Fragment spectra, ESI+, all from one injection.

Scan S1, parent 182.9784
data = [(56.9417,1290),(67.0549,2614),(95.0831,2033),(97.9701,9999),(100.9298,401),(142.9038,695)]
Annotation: Likely inorganic or metal-containing ion. This scan alone may not settle the call. Retention time: 35.2 min.

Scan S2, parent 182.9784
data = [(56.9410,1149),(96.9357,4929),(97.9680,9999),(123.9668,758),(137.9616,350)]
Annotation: Likely inorganic or metal-containing ion. This scan alone may not settle the call. Retention time: 36.6 min.

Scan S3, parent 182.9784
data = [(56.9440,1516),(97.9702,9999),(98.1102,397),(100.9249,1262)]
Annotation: Likely inorganic or metal-containing ion. This scan alone may not settle the call. Retention time: 34.9 min.

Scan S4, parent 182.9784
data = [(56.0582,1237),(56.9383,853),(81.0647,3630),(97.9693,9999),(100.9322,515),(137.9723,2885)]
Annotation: Likely inorganic or metal-containing ion. Retention time: 36.0 min.

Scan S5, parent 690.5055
data = [(55.0547,3679,"C4H7+"),(57.0696,5595,"C4H9+"),(67.0566,2651),(69.0680,4912,"C5H9+"),(71.0844,7782,"C5H11+"),(81.0692,1297,"C6H9+"),(83.0860,6684,"C6H11+"),(95.0868,9999,"C7H11+"),(97.0997,6567,"C7H13+"),(111.1147,5258),(125.1281,583),(137.1293,8437),(151.1452,3972),(269.2737,2384),(325.2792,2306),(524.4581,1155),(549.4879,1520,"C35H65O4+"),(549.8760,2019)]
Annotation: Ion C37H73NO8P+, likely [M+H]+ of C37H72NO8P; structure open. Likely class: Glycerophospholipids. Retention time: 34.1 min.

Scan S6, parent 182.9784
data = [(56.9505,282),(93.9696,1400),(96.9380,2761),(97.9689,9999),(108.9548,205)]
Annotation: Likely inorganic or metal-containing ion. This scan alone may not settle the call. Retention time: 36.5 min.

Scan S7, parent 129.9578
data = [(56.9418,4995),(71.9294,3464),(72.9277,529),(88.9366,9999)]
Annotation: Probably not a sample metabolite as such: iron adduct ion, FeH2N4O+. This scan alone may not settle the call. Retention time: 36.2 min.

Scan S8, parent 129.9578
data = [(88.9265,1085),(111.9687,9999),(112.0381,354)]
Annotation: Likely inorganic or metal-containing ion. This scan alone may not settle the call. Retention time: 36.4 min.

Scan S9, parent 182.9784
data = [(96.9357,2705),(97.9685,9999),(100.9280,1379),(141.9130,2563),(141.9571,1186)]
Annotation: Likely inorganic or metal-containing ion. This scan alone may not settle the call. Retention time: 35.8 min.

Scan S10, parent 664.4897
data = [(57.0706,5781,"C4H9+"),(67.0521,568),(69.0699,3947,"C5H9+"),(71.0844,9726,"C5H11+"),(81.0661,9999),(83.0837,6147,"C6H11+"),(90.9734,1531),(95.0876,5395),(97.1015,7128,"C7H13+"),(109.1075,3449),(123.1225,6030),(137.1340,5336,"C10H17+"),(157.1745,493),(254.2493,4074,"C16H32NO+"),(268.2646,5366,"C17H34NO+"),(285.2379,2258),(385.2309,1317,"C17H38O7P+"),(523.4720,2580,"C33H63O4+")]
Annotation: Best ion formula, uncertain: C35H71NO8P+. Likely class: Glycerophospholipids. This scan alone may not settle the call. Retention time: 34.1 min.

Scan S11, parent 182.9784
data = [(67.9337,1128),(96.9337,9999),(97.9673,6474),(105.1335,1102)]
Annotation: Likely inorganic or metal-containing ion. This scan alone may not settle the call. Retention time: 36.0 min.

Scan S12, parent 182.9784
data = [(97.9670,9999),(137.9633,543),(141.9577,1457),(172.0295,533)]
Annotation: Likely inorganic or metal-containing ion. This scan alone may not settle the call. Retention time: 36.2 min.

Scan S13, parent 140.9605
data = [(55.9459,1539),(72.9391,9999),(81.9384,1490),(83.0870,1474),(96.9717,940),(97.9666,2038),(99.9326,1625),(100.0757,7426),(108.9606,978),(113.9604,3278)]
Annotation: Likely inorganic or metal-containing ion. Retention time: 34.9 min.

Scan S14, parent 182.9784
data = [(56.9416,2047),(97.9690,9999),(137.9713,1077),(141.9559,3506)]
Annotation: Likely inorganic or metal-containing ion. Retention time: 36.1 min.

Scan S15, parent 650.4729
data = [(81.0692,9999,"C6H9+"),(95.0814,3950),(376.1935,1887),(509.4074,477)]
Annotation: Best ion formula, uncertain: C34H69NO8P+. Retention time: 34.2 min.

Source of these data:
Organism: Nocardia sp.
MS platform: 6530A Q-TOF LC/MS
Study design: Extracts of environmental Streptomyces and Nocardia actinobacterial isolates from Mexico were profiled by LC-MS/MS for natural products discovery. The design is a survey of isolates without treatment groups.
Latitude and longitude as deposited: 26.59 N, 102.03 W
Strain: CC216A
Study: Mexican Actinobacterial Isolates
